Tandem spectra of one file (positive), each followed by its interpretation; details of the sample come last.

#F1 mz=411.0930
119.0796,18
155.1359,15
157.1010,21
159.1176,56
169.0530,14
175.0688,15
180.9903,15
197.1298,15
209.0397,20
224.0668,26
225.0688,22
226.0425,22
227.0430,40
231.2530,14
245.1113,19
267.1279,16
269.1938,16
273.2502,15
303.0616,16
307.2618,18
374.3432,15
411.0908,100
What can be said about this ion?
Fragments with one fitting formula: 159.1176 C12H15+, 157.1010 C12H13+. No formula scored well. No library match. Observed at 6.5 min.

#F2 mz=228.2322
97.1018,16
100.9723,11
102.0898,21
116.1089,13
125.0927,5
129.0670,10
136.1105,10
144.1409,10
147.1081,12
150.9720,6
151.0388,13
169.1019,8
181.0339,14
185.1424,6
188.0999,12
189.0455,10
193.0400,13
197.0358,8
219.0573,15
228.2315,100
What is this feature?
Best ion formula, uncertain: C14H30NO+. Some main peaks are unassigned, so the spectrum may be mixed. Observed at 6.5 min.

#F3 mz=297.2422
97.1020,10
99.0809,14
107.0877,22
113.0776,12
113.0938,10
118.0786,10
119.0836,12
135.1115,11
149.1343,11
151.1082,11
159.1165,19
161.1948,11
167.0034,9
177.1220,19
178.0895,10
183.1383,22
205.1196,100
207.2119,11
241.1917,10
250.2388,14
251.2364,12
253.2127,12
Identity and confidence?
Best ion formula, uncertain: C18H33O3+. Some main peaks are unassigned, so the spectrum may be mixed. Observed at 6.6 min.

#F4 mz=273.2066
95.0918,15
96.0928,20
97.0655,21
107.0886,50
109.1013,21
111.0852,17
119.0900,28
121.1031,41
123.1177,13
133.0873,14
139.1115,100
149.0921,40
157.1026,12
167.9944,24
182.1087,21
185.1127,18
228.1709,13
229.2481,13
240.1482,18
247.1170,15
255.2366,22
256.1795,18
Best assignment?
Precursor loses NH3 to 256.1795. Fragments with one fitting formula: 123.1177 C9H15+, 109.1013 C8H13+, 97.0655 C6H9O+. No formula scored well. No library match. Observed at 6.6 min.

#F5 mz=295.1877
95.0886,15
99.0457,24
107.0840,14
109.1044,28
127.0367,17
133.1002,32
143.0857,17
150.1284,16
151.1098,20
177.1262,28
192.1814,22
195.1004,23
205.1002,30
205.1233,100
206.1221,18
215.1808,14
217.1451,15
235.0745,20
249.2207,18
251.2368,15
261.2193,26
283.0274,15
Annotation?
Fragments with one fitting formula: 150.1284 C10H16N+. Tentative formulas, best first: C17H27O4+, score 0.09. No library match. Observed at 6.6 min.

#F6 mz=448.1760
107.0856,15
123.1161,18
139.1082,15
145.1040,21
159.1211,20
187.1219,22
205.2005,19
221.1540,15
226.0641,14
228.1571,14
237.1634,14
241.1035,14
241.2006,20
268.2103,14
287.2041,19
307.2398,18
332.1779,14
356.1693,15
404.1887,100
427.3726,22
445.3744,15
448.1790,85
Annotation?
Precursor loses CO2 to 404.1887. Fragments with one fitting formula: 107.0856 C8H11+. No formula scored well. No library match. Observed at 6.6 min.

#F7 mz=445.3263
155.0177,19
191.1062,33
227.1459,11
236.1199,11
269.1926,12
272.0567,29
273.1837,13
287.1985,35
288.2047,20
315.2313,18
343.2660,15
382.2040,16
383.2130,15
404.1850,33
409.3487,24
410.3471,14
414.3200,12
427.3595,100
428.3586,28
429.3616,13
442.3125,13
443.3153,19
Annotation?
Precursor loses HCl to 409.3487. No formula scored well. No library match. Observed at 6.6 min.

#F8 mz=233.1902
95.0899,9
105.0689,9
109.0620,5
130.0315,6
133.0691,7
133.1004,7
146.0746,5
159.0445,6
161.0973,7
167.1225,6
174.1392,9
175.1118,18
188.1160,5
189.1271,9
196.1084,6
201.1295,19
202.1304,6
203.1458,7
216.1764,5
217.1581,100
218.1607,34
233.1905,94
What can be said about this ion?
Likely formula C16H24O ([M+H]+, ion C16H25O+). A better scan would help confirm this. Estimated probability 0.80. Observed at 6.6 min.
Annotated peaks: m/z 233.1905 C16H25O+ precursor | m/z 217.1581 C15H21O+ | m/z 189.1271 C13H17O+ | m/z 175.1118 C12H15O+ | m/z 161.0973 C11H13O+ | m/z 133.1004 C10H13+ | m/z 105.0689 C8H9+

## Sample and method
Source: Trachymyrmex septentrionalis fungus garden (with Leucoagaricus fungus)
Acquired on: maXis
Material: fungus garden
Method: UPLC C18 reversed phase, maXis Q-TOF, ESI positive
Setting: Georgia (colony collection site)
Extract: dichloromethane-methanol 2:1
Latitude and longitude as deposited: 33.08 N, 81.77 W
Health: healthy
Study: Fungus-growing T. septentrionalis Gardens Extracts LC-MS/MS
MassIVE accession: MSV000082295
